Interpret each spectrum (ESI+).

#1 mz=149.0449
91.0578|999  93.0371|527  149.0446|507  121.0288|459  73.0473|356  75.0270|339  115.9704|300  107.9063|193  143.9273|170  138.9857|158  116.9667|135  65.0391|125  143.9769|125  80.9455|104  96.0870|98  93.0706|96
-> No confident match or formula. tR 9.0 min.

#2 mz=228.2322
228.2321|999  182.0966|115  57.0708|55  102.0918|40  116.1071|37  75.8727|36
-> Composition C14H30NO+; not identified further. tR 9.1 min.

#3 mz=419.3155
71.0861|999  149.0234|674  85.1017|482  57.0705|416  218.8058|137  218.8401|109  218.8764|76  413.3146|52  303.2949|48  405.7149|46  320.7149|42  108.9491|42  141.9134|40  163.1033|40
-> Ion C26H43O4+, likely [M+H]+ of C26H42O4; structure open. Class: Benzene and substituted derivatives. tR 9.1 min.
Peak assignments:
- 57.0705 C4H9+
- 71.0861 C5H11+
- 85.1017 C6H13+
- 149.0234 C8H5O3+
Ranked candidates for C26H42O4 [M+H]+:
- Diisononyl phthalate, CC(C)CCCCCCOC(=O)c1ccccc1C(=O)OCCCCCCC(C)C: 0.30
- Bis(3,5,5-trimethylhexyl) phthalate, CC(CCOC(=O)c1ccccc1C(=O)OCCC(C)CC(C)(C)C)CC(C)(C)C: 0.05
- bis(2,4-dimethylheptyl) benzene-1,2-dicarboxylate, CCCC(C)CC(C)COC(=O)c1ccccc1C(=O)OCC(C)CC(C)CCC: 0.03
- not listed: 0.62

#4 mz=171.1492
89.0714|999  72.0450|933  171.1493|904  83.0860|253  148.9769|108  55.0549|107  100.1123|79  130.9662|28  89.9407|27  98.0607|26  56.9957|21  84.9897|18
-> Ion C9H19N2O+, likely [M+H]+ of C9H18N2O; structure open. tR 9.1 min.
Peak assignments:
- 55.0549 C4H7+
- 72.0450 C3H6NO+ (C6H13N lost)
- 83.0860 C6H11+ (C3H8N2O lost)
- 89.0714 C3H9N2O+ (C6H10 lost)
- 100.1123 C6H14N+ (C3H5NO lost)
- 171.1493 C9H19N2O+ precursor
Ranked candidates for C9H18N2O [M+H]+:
- 3-Cyclohexyl-1,1-dimethylurea, CN(C)C(=O)NC1CCCCC1: 0.28
- not listed: 0.72

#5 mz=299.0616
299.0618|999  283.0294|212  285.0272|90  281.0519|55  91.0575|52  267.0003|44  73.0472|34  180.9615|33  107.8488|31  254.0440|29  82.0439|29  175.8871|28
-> Likely metal adduct ion. tR 9.2 min.

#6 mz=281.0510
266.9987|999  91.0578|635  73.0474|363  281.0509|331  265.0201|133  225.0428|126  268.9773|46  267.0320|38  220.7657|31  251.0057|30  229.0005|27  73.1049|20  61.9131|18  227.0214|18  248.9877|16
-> Likely siloxane background ion. tR 9.3 min.

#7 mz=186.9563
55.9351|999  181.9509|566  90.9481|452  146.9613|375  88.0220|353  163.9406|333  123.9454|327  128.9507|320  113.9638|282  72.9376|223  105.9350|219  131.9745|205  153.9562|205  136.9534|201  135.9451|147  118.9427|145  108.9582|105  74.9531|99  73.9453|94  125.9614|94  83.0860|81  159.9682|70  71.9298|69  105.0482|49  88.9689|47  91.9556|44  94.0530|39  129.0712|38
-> Likely inorganic or metal-containing ion. tR 9.3 min.

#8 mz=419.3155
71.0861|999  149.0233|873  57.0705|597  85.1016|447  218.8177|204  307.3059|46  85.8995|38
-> Ion C26H43O4+, likely [M+H]+ of C26H42O4; structure open. Class: Benzene and substituted derivatives. tR 9.4 min.
Peak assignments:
- 57.0705 C4H9+
- 71.0861 C5H11+
- 85.1016 C6H13+
- 149.0233 C8H5O3+
Ranked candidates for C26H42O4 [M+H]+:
- Diisononyl phthalate, CC(C)CCCCCCOC(=O)c1ccccc1C(=O)OCCCCCCC(C)C: 0.30
- Bis(3,5,5-trimethylhexyl) phthalate, CC(CCOC(=O)c1ccccc1C(=O)OCCC(C)CC(C)(C)C)CC(C)(C)C: 0.05
- bis(2,4-dimethylheptyl) benzene-1,2-dicarboxylate, CCCC(C)CC(C)COC(=O)c1ccccc1C(=O)OCC(C)CC(C)CCC: 0.03
- not listed: 0.62

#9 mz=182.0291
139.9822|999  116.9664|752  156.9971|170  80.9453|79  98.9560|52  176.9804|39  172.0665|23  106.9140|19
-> Likely inorganic or metal-containing ion. tR 9.5 min.

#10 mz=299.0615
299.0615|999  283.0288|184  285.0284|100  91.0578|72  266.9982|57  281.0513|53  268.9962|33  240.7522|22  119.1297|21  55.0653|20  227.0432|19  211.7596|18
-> Likely metal adduct ion. tR 9.5 min.

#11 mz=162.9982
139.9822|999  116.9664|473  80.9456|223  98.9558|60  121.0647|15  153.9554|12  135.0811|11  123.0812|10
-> Likely inorganic or metal-containing ion. tR 9.6 min.

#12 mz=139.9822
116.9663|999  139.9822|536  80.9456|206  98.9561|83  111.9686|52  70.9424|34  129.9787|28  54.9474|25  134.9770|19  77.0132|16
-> Likely inorganic or metal-containing ion. tR 9.6 min.

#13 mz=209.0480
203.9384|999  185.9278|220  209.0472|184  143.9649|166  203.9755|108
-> Likely inorganic or metal-containing ion. This scan alone may not settle the call. tR 9.6 min.

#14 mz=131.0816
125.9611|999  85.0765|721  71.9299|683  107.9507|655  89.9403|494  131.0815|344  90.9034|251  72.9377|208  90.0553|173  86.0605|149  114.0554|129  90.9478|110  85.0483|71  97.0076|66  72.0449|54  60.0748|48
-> Ion C5H11N2O2+, likely [M+H]+ of C5H10N2O2; structure open. Much of the strong signal is not assigned to this ion. tR 9.7 min.

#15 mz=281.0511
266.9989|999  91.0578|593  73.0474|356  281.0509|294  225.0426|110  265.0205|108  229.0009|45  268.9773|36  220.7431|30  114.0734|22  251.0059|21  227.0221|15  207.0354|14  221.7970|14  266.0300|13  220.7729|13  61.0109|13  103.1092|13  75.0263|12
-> Likely siloxane background ion. tR 9.8 min.

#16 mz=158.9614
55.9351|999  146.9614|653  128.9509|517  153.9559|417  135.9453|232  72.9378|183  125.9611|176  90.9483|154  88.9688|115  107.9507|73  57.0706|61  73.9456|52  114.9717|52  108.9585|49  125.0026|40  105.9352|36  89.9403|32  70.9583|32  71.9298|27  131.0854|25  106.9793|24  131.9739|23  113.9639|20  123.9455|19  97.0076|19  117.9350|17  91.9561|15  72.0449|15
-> Likely inorganic or metal-containing ion. tR 9.8 min.

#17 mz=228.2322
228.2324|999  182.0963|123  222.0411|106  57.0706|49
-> Best ion formula, uncertain: C14H30NO+. This scan alone may not settle the call. tR 9.9 min.

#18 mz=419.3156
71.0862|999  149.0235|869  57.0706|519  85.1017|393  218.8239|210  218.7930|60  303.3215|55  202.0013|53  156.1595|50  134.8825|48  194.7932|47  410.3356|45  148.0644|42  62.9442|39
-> Ion C26H43O4+, likely [M+H]+ of C26H42O4; structure open. Class: Benzene and substituted derivatives. tR 10.0 min.
Peak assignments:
- 57.0706 C4H9+
- 71.0862 C5H11+
- 85.1017 C6H13+
- 149.0235 C8H5O3+
Ranked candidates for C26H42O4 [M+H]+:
- Diisononyl phthalate, CC(C)CCCCCCOC(=O)c1ccccc1C(=O)OCCCCCCC(C)C: 0.30
- Bis(3,5,5-trimethylhexyl) phthalate, CC(CCOC(=O)c1ccccc1C(=O)OCCC(C)CC(C)(C)C)CC(C)(C)C: 0.05
- bis(2,4-dimethylheptyl) benzene-1,2-dicarboxylate, CCCC(C)CC(C)COC(=O)c1ccccc1C(=O)OCC(C)CC(C)CCC: 0.03
- not listed: 0.62

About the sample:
Listed for the study as a whole: Botrytis cinerea, Bacillus subtilis
Mass spectrometer: Q Exactive HF
Study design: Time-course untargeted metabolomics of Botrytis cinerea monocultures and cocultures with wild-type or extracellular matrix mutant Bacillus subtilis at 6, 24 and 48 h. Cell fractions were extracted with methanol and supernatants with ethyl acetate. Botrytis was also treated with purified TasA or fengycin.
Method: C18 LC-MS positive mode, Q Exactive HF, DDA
Project: Botrytis-Bacillus - Interaction
Keywords: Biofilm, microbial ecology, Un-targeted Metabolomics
